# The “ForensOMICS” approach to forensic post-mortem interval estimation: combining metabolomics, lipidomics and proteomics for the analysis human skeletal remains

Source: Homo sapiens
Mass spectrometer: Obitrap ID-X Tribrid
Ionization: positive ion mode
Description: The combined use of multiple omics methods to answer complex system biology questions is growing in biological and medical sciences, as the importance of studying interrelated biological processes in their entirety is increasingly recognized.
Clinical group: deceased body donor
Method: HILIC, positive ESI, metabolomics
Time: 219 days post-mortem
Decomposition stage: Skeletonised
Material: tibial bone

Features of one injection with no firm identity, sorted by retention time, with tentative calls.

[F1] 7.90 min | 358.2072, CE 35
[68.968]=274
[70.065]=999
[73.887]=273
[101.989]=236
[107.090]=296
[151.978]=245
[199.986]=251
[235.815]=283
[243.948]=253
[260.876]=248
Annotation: Ion formula probably C15H28N5O5+. A better scan would help confirm this. Much of the strong signal is not assigned to this ion.

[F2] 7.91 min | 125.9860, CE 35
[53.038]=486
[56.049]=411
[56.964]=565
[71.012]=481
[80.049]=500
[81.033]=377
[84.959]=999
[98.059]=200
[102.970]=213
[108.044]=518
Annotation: Formula: undetermined. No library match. The spectrum may be mixed.

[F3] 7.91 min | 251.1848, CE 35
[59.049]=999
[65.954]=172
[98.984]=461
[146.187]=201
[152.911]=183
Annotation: Ion formula probably C12H27O5+.

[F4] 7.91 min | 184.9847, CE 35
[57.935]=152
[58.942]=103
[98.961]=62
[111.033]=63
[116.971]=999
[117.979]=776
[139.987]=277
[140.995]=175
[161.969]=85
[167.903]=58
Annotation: Likely inorganic or metal-containing ion. Confidence 0.80.

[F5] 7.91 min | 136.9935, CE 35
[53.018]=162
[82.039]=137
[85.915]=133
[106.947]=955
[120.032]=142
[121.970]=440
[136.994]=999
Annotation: Likely inorganic or metal-containing ion. Confidence 0.65.

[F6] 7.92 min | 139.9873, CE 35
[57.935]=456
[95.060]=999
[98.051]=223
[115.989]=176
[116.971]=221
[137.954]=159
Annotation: Likely inorganic or metal-containing ion. Confidence 0.80. The spectrum may be mixed.

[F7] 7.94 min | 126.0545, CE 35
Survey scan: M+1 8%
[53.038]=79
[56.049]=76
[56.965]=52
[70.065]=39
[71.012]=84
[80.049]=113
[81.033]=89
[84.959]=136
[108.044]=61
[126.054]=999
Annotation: C6H8NO2+; most likely C6H7NO2 as [M+H]+. No structure assigned. Confidence 0.78.
Peak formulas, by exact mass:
- 53.038 = C4H5+ loss of C2H3NO2
- 56.049 = C3H6N+ loss of C3H2O2
- 70.065 = C4H8N+ loss of C2O2
- 71.012 = C3H3O2+ loss of C3H5N
- 80.049 = C5H6N+ loss of CH2O2
- 81.033 = C5H5O+ loss of CH3NO
- 108.044 = C6H6NO+ loss of H2O
- 126.054 = C6H8NO2+ (precursor)
Structure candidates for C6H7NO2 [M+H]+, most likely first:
- 0.09 7-methyl-4H-1,4-oxazepin-5-one, CC1=CC(=O)NC=CO1
- 0.06 2-methyl-4H-1,4-oxazepin-5-one, CC1=CNC(=O)C=CO1
- 0.04 Cc1occc(=O)c1N (in silico)
- 0.03 2-methyl-1,4-oxazepin-6-ol, CC1=CN=CC(O)=CO1
- 0.03 Cc1c(N)occc1=O (in silico)
- 0.75 something else

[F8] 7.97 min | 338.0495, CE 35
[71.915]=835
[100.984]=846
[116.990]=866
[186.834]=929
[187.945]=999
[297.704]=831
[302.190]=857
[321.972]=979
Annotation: Likely inorganic or metal-containing ion. Confidence 0.65.

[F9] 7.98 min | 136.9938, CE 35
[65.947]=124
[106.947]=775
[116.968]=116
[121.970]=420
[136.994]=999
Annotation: Likely inorganic or metal-containing ion. A better scan would help confirm this. Confidence 0.78.

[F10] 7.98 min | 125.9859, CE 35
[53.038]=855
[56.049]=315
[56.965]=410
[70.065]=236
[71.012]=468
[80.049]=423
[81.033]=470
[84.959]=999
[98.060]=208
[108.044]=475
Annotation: Formula: undetermined. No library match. The spectrum may be mixed.

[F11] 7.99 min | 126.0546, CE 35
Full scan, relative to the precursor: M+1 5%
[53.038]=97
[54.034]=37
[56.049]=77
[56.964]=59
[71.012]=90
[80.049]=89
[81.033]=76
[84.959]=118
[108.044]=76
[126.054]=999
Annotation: C6H8NO2+; most likely C6H7NO2 as [M+H]+. No structure assigned. Confidence 0.75.
Peak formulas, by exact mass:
- 53.038 = C4H5+ loss of C2H3NO2
- 54.034 = C3H4N+ loss of C3H4O2
- 56.049 = C3H6N+ loss of C3H2O2
- 71.012 = C3H3O2+ loss of C3H5N
- 80.049 = C5H6N+ loss of CH2O2
- 81.033 = C5H5O+ loss of CH3NO
- 108.044 = C6H6NO+ loss of H2O
- 126.054 = C6H8NO2+ (precursor)
Structure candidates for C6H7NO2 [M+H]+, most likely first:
- 0.05 2-methyl-4H-1,4-oxazepin-5-one, CC1=CNC(=O)C=CO1
- 0.04 5-hydroxy-2-methyl-3H-pyridin-4-one, CC1=NC=C(O)C(=O)C1
- 0.03 5-hydroxy-6-methyl-3H-pyridin-4-one, CC1=C(O)C(=O)CC=N1
- 0.88 something else

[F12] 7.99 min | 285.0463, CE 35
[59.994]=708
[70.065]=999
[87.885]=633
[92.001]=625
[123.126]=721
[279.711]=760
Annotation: Ion formula probably C10H13N4O2S2+. A better scan would help confirm this.

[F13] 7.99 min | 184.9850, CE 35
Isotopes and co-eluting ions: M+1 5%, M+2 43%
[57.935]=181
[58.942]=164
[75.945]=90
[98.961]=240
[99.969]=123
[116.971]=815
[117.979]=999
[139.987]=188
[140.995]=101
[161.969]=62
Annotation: Likely inorganic or metal-containing ion. Confidence 0.80.

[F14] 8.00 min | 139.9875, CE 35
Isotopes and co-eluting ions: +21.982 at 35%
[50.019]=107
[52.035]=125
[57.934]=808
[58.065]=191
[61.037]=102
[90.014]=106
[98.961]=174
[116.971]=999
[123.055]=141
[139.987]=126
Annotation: Likely inorganic or metal-containing ion. Confidence 0.80.

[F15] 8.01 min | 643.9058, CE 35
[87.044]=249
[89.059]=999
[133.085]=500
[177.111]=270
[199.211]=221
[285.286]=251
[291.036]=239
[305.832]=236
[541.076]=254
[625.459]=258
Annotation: Formula: undetermined. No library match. The spectrum may be mixed.
